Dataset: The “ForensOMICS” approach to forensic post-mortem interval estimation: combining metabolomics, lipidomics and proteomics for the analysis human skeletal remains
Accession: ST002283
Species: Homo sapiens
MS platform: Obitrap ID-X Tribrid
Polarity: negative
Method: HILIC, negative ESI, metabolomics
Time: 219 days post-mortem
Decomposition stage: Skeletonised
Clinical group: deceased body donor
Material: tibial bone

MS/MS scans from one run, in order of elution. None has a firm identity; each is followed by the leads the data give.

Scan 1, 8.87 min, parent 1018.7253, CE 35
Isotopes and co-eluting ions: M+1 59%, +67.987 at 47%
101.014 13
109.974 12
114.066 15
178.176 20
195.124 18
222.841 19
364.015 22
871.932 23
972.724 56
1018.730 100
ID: Tentative composition C55H102NO15-. The selected precursor is its M+2 isotope peak.

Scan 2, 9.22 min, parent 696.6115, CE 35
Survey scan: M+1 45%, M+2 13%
129.860 10
239.101 12
305.161 11
321.750 11
322.914 14
335.175 13
498.375 13 C28H52NO6- loss of C14H30
600.228 12
620.595 20 C40H78NO3- loss of C2H4O3
625.351 12
650.607 100 C41H80NO4- loss of CH2O2
ID: Tentative composition C42H82NO6-.

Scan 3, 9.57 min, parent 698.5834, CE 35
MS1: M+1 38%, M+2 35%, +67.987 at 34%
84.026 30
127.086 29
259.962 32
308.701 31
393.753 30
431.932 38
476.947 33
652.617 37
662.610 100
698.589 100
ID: Reads as inorganic or metal-containing ion.
